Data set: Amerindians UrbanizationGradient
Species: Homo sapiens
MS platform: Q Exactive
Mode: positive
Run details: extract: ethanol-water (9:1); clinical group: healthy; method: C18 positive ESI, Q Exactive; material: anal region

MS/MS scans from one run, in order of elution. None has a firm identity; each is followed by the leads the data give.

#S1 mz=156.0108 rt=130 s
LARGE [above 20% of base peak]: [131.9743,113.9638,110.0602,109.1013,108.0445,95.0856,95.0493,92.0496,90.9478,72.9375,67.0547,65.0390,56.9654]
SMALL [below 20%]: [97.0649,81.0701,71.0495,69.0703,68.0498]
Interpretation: Ion C6H6NO2S+, likely [M+H]+ of C6H5NO2S; structure open. Much of the strong signal is not assigned to this ion.

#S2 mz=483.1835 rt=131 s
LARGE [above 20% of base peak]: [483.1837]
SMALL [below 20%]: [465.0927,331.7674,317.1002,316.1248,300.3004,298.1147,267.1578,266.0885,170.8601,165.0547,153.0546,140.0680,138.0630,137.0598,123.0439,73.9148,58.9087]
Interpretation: Ion C21H32NaO11+, likely [M+Na]+ of C21H32O11; structure open. A better scan would help confirm this. Estimated probability 0.91.

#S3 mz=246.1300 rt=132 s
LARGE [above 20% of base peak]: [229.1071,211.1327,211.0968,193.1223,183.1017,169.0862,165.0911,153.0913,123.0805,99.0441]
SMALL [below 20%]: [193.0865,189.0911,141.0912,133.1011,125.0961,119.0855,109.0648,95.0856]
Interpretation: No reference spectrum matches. No confident formula. Low-mass fragments fit 119.0855 C9H11+, 95.0856 C7H11+.

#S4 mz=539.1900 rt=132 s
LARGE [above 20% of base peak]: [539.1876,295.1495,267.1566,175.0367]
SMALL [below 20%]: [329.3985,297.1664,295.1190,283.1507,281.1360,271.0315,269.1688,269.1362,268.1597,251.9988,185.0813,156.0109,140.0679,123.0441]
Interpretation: Best ion formula, uncertain: C27H32NaO10+. Another ion of the same compound would help confirm this. Estimated probability 0.66.

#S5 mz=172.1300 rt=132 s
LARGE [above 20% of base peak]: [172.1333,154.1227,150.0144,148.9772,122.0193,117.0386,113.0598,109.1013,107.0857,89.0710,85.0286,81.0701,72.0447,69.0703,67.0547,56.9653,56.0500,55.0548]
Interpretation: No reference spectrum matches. No confident formula.

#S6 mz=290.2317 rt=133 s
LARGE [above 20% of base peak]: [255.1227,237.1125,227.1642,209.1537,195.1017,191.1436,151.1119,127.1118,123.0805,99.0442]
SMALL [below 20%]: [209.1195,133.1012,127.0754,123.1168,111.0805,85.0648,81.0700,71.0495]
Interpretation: Best ion formula, uncertain: C15H32NO4+. Estimated probability 0.61.

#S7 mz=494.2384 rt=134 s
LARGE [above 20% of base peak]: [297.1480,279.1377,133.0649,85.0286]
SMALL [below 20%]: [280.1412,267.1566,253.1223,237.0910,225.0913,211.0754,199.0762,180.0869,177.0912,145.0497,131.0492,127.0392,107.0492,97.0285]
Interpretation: Ion C25H36NO9+, likely [M+NH4]+ of C25H32O9; structure open. Estimated probability 0.96.

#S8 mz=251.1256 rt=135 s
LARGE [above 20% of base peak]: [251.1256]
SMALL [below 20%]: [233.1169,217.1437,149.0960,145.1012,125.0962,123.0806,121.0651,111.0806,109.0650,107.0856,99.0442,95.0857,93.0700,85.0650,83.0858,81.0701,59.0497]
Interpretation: A weak lead: FA 12:2;O2, C12H20O4, [M+Na]+. A better scan would help confirm this. Estimated probability 0.50.

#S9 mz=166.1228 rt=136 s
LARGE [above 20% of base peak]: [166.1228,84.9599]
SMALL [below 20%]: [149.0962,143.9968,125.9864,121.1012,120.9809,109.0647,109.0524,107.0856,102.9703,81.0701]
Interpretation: Composition C10H16NO+; not identified further.

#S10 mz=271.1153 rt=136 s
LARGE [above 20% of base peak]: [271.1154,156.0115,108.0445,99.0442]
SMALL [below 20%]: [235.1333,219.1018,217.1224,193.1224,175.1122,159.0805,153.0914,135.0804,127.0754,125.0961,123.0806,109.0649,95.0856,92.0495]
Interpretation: Best ion formula, uncertain: C11H20NaO6+. Another ion of the same compound would help confirm this. Much of the strong signal is not assigned to this ion.

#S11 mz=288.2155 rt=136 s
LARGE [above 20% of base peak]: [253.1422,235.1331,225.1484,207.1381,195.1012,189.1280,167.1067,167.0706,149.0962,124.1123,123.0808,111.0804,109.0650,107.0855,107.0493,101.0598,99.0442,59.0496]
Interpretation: Best ion formula, uncertain: C15H30NO4+. A better scan would help confirm this. Estimated probability 0.76.

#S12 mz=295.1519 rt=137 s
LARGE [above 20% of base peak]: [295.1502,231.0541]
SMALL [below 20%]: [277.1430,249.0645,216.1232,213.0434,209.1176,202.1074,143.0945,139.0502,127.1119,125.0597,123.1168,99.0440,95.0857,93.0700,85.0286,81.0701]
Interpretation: Ion C14H24NaO5+, likely [M+Na]+ of C14H24O5; structure open.

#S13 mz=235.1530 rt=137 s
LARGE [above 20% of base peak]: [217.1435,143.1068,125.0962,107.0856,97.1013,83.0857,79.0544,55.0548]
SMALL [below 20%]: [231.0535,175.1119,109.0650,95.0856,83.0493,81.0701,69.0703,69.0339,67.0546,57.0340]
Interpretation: A weak lead: MG 8:0;O, C11H22O5, [M+H]+. Estimated probability 0.76.

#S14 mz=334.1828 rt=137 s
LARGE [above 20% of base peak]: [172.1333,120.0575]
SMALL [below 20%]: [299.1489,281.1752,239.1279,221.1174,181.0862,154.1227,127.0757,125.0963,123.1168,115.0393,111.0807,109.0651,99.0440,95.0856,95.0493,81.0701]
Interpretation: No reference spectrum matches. No confident formula. Low-mass fragments fit 127.0757 C7H11O2+, 123.1168 C9H15+, 115.0393 C5H7O3+, 111.0807 C7H11O+, 109.0651 C7H9O+, 95.0856 C7H11+, 95.0493 C6H7O+, 81.0701 C6H9+.

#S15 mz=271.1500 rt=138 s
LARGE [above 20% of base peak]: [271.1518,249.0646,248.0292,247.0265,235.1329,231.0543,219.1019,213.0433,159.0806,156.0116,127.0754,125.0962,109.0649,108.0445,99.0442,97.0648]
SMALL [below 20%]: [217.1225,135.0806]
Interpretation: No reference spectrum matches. No confident formula.

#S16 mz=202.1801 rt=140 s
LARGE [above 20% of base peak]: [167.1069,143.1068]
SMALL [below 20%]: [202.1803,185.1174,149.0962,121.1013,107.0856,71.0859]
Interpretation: Likely Hexanoylcholine, CCCCCC(=O)OCC[N+](C)(C)C (C11H24NO2, [M]+). Class: Organonitrogen compounds. Estimated probability 0.72.
Structure candidates for C11H24NO2 [M]+, most likely first: Hexanoylcholine, CCCCCC(=O)OCC[N+](C)(C)C 0.72; other 0.28

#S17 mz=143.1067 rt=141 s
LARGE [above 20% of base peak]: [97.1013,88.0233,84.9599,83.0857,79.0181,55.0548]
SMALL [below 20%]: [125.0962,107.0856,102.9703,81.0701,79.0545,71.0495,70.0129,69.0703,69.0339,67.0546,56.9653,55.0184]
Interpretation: Ion C8H15O2+, likely [M+H]+ of C8H14O2; structure open. Much of the strong signal is not assigned to this ion.

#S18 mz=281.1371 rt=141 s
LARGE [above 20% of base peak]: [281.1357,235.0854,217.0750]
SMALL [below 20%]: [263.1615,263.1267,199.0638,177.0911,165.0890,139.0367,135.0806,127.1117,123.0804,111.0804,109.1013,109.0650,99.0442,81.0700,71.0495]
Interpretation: Best ion formula, uncertain: C13H22NaO5+. Another ion of the same compound would help confirm this.

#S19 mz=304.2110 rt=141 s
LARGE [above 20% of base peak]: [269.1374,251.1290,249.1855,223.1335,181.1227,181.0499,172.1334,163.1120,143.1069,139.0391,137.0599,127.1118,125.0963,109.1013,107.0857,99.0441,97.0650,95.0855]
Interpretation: A weak lead: CAR 8:0;O, C15H29NO5, [M+H]+. A better scan would help confirm this. Estimated probability 0.50.

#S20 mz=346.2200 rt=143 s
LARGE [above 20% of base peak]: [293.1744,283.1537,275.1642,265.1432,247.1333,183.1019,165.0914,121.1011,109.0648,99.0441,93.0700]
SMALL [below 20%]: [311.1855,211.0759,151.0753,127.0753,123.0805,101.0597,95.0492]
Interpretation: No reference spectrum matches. No confident formula. Low-mass fragments fit 93.0700 C7H9+.

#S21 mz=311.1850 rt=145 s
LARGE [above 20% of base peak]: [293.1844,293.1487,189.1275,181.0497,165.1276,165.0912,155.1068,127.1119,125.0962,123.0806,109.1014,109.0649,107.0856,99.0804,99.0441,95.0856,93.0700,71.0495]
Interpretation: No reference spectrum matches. No confident formula. Losses from the precursor: C6H10O4 to 165.1276. Low-mass fragments fit 127.1119 C8H15O+, 109.1014 C8H13+, 107.0856 C8H11+, 95.0856 C7H11+, 93.0700 C7H9+, 71.0495 C4H7O+.

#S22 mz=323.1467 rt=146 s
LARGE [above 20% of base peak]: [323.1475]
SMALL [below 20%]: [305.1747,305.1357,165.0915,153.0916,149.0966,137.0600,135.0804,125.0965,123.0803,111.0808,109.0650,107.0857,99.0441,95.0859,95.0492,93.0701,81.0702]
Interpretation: Ion C15H24NaO6+, likely [M+Na]+ of C15H24O6; structure open. Estimated probability 0.84.

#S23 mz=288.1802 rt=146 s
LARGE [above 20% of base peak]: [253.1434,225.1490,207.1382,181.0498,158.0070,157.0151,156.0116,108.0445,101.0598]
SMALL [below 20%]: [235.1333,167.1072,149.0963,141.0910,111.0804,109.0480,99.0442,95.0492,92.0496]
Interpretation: Ion C14H26NO5+, likely [M+H]+ of C14H25NO5; structure open. A better scan would help confirm this. Estimated probability 0.91.

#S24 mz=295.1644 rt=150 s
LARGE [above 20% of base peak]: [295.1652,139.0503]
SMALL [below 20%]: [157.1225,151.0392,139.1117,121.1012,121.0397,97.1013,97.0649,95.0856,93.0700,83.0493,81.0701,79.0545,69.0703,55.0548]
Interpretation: Ion C15H23N2O4+, likely [M+H]+ of C15H22N2O4; structure open. A better scan would help confirm this. Estimated probability 0.73.
Structure candidates for C15H22N2O4 [M+H]+, most likely first: CCOC(=O)C(Cc1ccccc1)NC(=O)C(N)C(C)O 0.16; CCOC(=O)C(Cc1ccccc1)NC(=O)C(N)COC 0.04; other 0.80

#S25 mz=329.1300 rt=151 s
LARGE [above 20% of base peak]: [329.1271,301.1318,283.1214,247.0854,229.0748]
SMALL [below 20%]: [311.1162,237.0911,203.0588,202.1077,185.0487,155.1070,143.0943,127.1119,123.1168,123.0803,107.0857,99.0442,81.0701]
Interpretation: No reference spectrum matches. No confident formula. Low-mass fragments fit 127.1119 C8H15O+, 123.1168 C9H15+, 107.0857 C8H11+, 99.0442 C5H7O2+, 81.0701 C6H9+.
